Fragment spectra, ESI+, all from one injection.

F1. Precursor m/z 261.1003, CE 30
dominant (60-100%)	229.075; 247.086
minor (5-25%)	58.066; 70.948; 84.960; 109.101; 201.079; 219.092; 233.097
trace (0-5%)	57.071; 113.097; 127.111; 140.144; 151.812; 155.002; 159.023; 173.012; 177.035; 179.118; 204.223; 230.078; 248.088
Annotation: Mass differences fit CH4O to 229.075. Fragments with one fitting formula: 109.101 C8H13+. Elutes at 9.2 min.

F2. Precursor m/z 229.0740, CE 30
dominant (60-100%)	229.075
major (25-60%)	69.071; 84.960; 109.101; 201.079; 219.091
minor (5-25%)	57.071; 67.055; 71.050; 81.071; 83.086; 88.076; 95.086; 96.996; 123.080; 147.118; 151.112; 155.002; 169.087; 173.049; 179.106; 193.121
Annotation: Fragments with one fitting formula: 109.101 C8H13+, 95.086 C7H11+, 88.076 C4H10NO+, 83.086 C6H11+, 81.071 C6H9+, 71.050 C4H7O+, 69.071 C5H9+. Elutes at 9.2 min.

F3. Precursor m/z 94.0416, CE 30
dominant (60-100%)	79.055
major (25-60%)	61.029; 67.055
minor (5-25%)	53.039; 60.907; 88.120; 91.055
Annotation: Unknown. Elutes at 9.2 min.

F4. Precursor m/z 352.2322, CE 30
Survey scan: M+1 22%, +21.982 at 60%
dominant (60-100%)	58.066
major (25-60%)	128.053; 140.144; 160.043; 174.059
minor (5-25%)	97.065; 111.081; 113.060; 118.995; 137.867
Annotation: Ion formula probably C16H34NO7+. This scan alone may not settle the call. Confidence 0.77. Elutes at 9.2 min.
Peak assignments: 140.144 = C9H18N+; 113.060 = C6H9O2+; 111.081 = C7H11O+; 97.065 = C6H9O+; 58.066 = C3H8N+

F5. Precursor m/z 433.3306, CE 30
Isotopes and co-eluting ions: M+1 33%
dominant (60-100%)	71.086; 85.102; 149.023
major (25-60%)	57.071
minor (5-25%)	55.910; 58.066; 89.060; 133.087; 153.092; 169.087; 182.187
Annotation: Likely formula C27H44O4 ([M+H]+, ion C27H45O4+). Class: Benzene and substituted derivatives. Confidence 0.91. Elutes at 9.2 min.
Peak assignments: 169.087 = C9H13O3+; 153.092 = C9H13O2+; 149.023 = C8H5O3+; 85.102 = C6H13+; 71.086 = C5H11+; 57.071 = C4H9+
Chance of each structure for C27H44O4 [M+H]+: CC(C)CCCCCCCOC(=O)c1ccccc1C(=O)OCCCCCCC(C)C: 0.14; 2-O-decyl 1-O-nonyl benzene-1,2-dicarboxylate, CCCCCCCCCCOC(=O)c1ccccc1C(=O)OCCCCCCCCC: 0.09; something else: 0.77

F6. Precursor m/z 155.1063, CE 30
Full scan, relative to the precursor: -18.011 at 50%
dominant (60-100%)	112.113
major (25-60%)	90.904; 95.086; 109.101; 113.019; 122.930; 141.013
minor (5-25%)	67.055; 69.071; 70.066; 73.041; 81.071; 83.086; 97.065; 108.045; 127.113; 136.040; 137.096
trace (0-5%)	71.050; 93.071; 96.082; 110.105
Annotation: Likely formula C9H14O2 ([M+H]+, ion C9H15O2+). Some main peaks are unassigned, so the spectrum may be mixed. Elutes at 9.2 min.

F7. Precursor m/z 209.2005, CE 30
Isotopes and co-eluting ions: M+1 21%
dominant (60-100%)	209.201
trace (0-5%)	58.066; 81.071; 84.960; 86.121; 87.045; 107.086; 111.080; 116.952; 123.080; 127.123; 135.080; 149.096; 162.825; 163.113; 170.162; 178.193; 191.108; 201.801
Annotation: Ion formula probably C13H25N2+. The call may need more than this one scan. Elutes at 9.2 min.

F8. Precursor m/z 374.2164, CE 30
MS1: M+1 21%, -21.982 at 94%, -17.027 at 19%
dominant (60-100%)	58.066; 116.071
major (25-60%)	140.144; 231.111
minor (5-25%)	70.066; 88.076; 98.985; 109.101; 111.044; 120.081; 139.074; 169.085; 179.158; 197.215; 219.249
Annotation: Fragments with one fitting formula: 140.144 C9H18N+, 120.081 C8H10N+, 116.071 C5H10NO2+, 111.044 C6H7O2+, 109.101 C8H13+, 88.076 C4H10NO+, 70.066 C4H8N+. Often a marker: 70.066 (proline immonium); isomers are possible. Elutes at 9.2 min.

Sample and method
Organism: Homo sapiens
MS platform: Agilent 6545 QTOF
Strain: MDA-MB-231
Genotype: KDM2B knockdown (shKDM2B)
Material: breast cancer cells
Extract: 80% methanol
Sample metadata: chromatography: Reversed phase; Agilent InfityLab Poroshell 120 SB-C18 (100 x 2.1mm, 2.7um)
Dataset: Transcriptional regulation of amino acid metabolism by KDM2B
